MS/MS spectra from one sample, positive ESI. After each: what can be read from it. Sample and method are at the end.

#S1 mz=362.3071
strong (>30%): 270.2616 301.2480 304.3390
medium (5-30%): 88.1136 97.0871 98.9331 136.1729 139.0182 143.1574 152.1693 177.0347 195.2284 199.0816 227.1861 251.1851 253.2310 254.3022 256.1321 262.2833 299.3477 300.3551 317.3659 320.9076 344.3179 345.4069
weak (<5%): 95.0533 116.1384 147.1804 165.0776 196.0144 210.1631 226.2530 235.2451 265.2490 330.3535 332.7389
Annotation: Ion formula C23H40NO2+; adduct and structure open. A better scan would help confirm this. Some main peaks are unassigned, so the spectrum may be mixed. Retention time: 2.9 min.

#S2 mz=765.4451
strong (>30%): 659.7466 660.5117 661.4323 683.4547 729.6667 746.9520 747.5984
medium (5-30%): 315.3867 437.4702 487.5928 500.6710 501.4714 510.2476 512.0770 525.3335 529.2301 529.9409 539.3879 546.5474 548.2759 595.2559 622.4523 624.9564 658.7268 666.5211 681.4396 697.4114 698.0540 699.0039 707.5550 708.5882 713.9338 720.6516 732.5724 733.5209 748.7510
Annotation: Ion formula probably C41H65O13+. Retention time: 11.7 min.

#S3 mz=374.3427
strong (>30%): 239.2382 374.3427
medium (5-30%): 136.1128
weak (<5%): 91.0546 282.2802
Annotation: Likely formula C25H44NO ([M]+, ion C25H44NO+). Retention time: 7.5 min.
Structure candidates for C25H44NO [M]+, most likely first: CCCCCCCCCCCC(=O)CCCC[N+](C)(C)Cc1ccccc1 (in silico) (0.15) | CCCCCCCCCCCCC(=O)CCC[N+](C)(C)Cc1ccccc1 (in silico) (0.06) | not listed (0.79)
Assigned peaks: 136.1128 C9H14N+ | 239.2382 C16H31O+ | 374.3427 C25H44NO+ precursor

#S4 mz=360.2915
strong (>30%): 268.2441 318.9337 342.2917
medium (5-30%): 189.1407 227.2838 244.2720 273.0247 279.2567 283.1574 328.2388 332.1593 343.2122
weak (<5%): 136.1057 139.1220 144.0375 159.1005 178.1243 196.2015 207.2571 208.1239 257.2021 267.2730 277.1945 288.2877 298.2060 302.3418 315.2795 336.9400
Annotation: Ion formula C23H38NO2+; adduct and structure open. A better scan would help confirm this. Some main peaks are unassigned, so the spectrum may be mixed. Retention time: 3.0 min.

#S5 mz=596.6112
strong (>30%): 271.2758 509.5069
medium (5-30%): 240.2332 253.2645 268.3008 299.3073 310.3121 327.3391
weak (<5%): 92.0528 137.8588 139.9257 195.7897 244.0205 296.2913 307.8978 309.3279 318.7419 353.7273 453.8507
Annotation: Candidate ion formulas, none certain: C37H78N3O2+ 0.47. Retention time: 17.8 min.

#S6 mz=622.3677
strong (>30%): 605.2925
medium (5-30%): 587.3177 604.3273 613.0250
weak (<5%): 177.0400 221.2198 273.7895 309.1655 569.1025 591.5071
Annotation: Ion formula probably C26H56NO15+. Another ion of the same compound would help confirm this. Some main peaks are unassigned, so the spectrum may be mixed. Retention time: 2.3 min.

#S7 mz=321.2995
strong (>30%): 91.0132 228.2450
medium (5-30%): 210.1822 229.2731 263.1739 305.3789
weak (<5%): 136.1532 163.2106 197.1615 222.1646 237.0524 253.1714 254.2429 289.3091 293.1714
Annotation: Ion formula probably C21H38NO+. What was isolated is the M+1 isotope of that ion. Retention time: 3.4 min.

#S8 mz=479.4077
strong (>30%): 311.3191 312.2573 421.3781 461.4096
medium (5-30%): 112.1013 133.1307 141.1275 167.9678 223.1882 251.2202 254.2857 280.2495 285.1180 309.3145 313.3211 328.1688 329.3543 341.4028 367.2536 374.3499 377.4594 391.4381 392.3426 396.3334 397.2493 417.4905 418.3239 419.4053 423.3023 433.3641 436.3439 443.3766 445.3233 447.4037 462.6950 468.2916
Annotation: Ion formula probably C25H55N2O6+. Another ion of the same compound would help confirm this. Some main peaks are unassigned, so the spectrum may be mixed. Retention time: 8.5 min.

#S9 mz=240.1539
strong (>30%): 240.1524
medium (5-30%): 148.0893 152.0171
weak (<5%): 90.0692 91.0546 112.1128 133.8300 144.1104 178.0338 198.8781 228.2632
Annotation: Low-mass fragments fit 112.1128 C7H14N+, 91.0546 C7H7+. Commonly read as 91.0546 (benzyl or tropylium), though other structures fit. Retention time: 3.0 min.

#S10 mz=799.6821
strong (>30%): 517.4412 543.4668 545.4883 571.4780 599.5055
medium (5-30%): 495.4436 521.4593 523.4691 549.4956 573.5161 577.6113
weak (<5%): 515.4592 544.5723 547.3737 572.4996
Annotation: Ion formula probably C49H92NaO6+. Retention time: 27.4 min.

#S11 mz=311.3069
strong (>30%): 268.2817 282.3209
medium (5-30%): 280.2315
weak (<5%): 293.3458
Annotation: Ion formula probably C19H39N2O+. Another ion of the same compound would help confirm this. Some main peaks are unassigned, so the spectrum may be mixed. Retention time: 7.1 min.

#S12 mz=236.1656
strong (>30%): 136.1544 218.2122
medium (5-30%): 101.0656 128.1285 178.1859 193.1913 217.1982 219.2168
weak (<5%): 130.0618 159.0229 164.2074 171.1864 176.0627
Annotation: Ion formula probably C14H22NO2+. Some main peaks are unassigned, so the spectrum may be mixed. Retention time: 2.4 min.

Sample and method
Organism or sample type: Homo sapiens
Mass spectrometer: LTQ Orbitrap Velos
Preparation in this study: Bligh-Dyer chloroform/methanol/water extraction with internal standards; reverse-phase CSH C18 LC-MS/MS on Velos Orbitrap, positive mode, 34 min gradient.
Time: 48 h
Strain: HEK293T
Material: cells
Project: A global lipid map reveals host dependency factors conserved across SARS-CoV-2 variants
